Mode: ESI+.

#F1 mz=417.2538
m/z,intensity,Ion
361.1914,999,C21H30O3P+
305.1287,699,C17H22O3P+
116.0522,481,
172.1151,162,
249.0765,158,
57.0707,106,C4H9+
149.0227,66,
88.0207,51,
174.1193,51,
241.9669,51,
213.9511,41,
59.9893,31,
118.0438,31,
128.1364,31,
Call: Ion C25H38O3P+, likely [M+H]+ of C25H37O3P; structure open. Class: Benzene and substituted derivatives. A better scan would help confirm this. Retention time: 0.5 min.
Possible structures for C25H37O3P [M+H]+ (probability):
0.06 CC(C)(C)c1ccc(OP(C)(=O)Oc2ccc(C(C)(C)C)cc2C(C)(C)C)cc1 (in silico)
0.04 Cc1ccc(OP(O)Oc2ccc(C(C)(C)C)cc2C(C)(C)C)c(C(C)(C)C)c1
0.03 Cc1cc(C(C)(C)C)ccc1OP(O)Oc1ccc(C(C)(C)C)cc1C(C)(C)C
0.87 none of these

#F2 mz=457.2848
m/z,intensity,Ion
401.2236,999,C24H34O3P+
345.1704,149,
457.2787,97,
289.0954,22,
57.0675,14,
Call: Best ion formula, uncertain: C28H42O3P+. Retention time: 0.5 min.
Possible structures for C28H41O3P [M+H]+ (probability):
0.27 CC(C)(C)c1cc(C(C)(C)C)c2op(O)oc3c(C(C)(C)C)cc(C(C)(C)C)cc3c2c1
0.73 none of these

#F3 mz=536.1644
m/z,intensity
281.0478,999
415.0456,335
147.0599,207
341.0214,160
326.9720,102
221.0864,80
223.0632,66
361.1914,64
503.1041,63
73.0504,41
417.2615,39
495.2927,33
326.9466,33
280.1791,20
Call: Likely siloxane background ion. A better scan would help confirm this. Retention time: 0.5 min.

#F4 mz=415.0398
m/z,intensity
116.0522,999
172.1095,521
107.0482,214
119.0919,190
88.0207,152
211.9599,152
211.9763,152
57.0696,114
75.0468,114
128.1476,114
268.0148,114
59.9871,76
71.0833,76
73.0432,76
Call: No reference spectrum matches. Formula: undetermined. Precursor loses C8H13NO5 to 211.9599. Fragments with one fitting formula: 57.0696 C4H9+. Retention time: 0.5 min.

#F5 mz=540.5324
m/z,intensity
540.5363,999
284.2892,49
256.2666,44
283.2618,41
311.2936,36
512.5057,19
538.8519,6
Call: Composition C34H70NO3+; not identified further. Retention time: 0.5 min.

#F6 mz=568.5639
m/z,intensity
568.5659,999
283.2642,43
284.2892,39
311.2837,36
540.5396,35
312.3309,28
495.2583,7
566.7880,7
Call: Composition C36H74NO3+; not identified further. A better scan would help confirm this. Retention time: 0.5 min.

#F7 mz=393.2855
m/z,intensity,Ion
376.2608,999,C21H34N3O3+
302.1854,13,
293.1786,10,
Call: Tentatively CC(C)(C)C(=O)Nc1cc(NC(=O)C(C)(C)C)cc(NC(=O)C(C)(C)C)c1 (C21H33N3O3, [M+NH4]+). Class: Benzene and substituted derivatives. Retention time: 0.5 min.
Possible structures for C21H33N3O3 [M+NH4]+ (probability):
0.60 CC(C)(C)C(=O)Nc1cc(NC(=O)C(C)(C)C)cc(NC(=O)C(C)(C)C)c1
0.40 none of these

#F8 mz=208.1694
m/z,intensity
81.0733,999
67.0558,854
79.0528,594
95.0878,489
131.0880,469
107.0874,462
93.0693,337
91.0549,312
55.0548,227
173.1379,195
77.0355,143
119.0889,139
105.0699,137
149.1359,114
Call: Composition C13H22NO+; not identified further. Another ion of the same compound would help confirm this. Much of the strong signal is not assigned to this ion. Retention time: 0.5 min.

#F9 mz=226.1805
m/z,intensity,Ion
81.0682,999,
79.0553,689,C6H7+
67.0524,665,
95.0864,635,C7H11+
93.0706,494,C7H9+
107.0845,413,C8H11+
91.0536,359,C7H7+
131.0848,353,C10H11+
55.0527,342,C4H7+
69.0683,262,
105.0728,173,
77.0404,164,
121.1016,161,C9H13+
83.0847,150,C6H11+
Call: Composition C13H24NO2+; not identified further. Retention time: 0.5 min.

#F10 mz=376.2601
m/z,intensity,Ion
376.2608,999,C21H34N3O3+ (precursor)
302.1878,125,C17H24N3O2+
293.1834,65,C16H25N2O3+
292.2074,36,
209.1298,26,C11H17N2O2+
57.0696,24,C4H9+ (*C(C)(C)C)
275.1729,12,C16H23N2O2+ (*c1cc(NC(=O)C(C)(C)C)cc(NC(=O)C(C)(C)C)c1)
358.2437,12,
218.1294,7,C12H16N3O+
Call: [M+H]+ of C21H33N3O3, probably CC(C)(C)C(=O)Nc1cc(NC(=O)C(C)(C)C)cc(NC(=O)C(C)(C)C)c1. Class: Benzene and substituted derivatives. Retention time: 0.5 min.
Possible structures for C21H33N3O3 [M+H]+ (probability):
0.76 CC(C)(C)C(=O)Nc1cc(NC(=O)C(C)(C)C)cc(NC(=O)C(C)(C)C)c1
0.24 none of these

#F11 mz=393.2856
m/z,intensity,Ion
376.2581,999,C21H34N3O3+
302.1878,14,
293.1906,11,
Call: Best ion formula, uncertain: C21H37N4O3+. Retention time: 0.5 min.
Possible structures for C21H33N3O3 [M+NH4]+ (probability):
0.50 CC(C)(C)C(=O)Nc1cc(NC(=O)C(C)(C)C)cc(NC(=O)C(C)(C)C)c1
0.50 none of these

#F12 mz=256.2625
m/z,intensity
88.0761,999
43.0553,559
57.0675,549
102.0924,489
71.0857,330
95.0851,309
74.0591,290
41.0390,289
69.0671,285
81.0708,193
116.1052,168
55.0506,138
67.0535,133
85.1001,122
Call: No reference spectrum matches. Formula: undetermined. Fragments with one fitting formula: 102.0924 C5H12NO+, 88.0761 C4H10NO+, 85.1001 C6H13+, 74.0591 C3H8NO+, 71.0857 C5H11+, 43.0553 C3H7+, 41.0390 C3H5+. Retention time: 0.5 min.

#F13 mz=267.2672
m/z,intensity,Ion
95.0864,999,C7H11+
67.0535,922,C5H7+
81.0695,777,C6H9+
69.0683,436,
55.0538,421,C4H7+
83.0860,360,C6H11+
109.1007,247,C8H13+
97.1017,199,C7H13+
57.0707,155,C4H9+
41.0399,86,C3H5+
123.1187,73,
79.0565,66,
71.0880,64,
93.0679,62,
Call: A weak lead: FOH 18:2, C18H34O, [M+H]+. Retention time: 0.5 min.

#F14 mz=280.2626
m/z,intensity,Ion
95.0837,999,
81.0695,784,C6H9+
83.0847,648,C6H11+
69.0683,616,
67.0535,518,C5H7+
55.0538,430,C4H7+
109.1021,386,C8H13+
97.1017,375,C7H13+
93.0693,233,C7H9+
57.0707,223,C4H9+
107.0860,218,C8H11+
133.0988,202,
105.0685,173,C8H9+
123.1202,170,
Call: Composition C18H34NO+; not identified further. Class: Fatty Acyls. Retention time: 0.5 min.

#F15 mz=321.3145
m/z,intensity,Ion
95.0851,999,C7H11+
57.0707,915,C4H9+
69.0695,871,C5H9+
81.0708,820,C6H9+
83.0847,593,C6H11+
109.1051,500,
55.0559,496,
135.1150,471,
97.0989,401,
67.0523,324,
71.0845,301,C5H11+
85.1014,301,C6H13+
107.0860,301,C8H11+
43.0525,241,
Call: Ion C22H41O+, likely [M+H-H2O]+ of C22H42O2; structure open. Class: Fatty Acyls. Retention time: 0.5 min.

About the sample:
Source: Homo sapiens
MS platform: ABI Sciex 6600 TripleTOF
Material: Cultured cells
Genotype: circLARP2 knockout
Strain: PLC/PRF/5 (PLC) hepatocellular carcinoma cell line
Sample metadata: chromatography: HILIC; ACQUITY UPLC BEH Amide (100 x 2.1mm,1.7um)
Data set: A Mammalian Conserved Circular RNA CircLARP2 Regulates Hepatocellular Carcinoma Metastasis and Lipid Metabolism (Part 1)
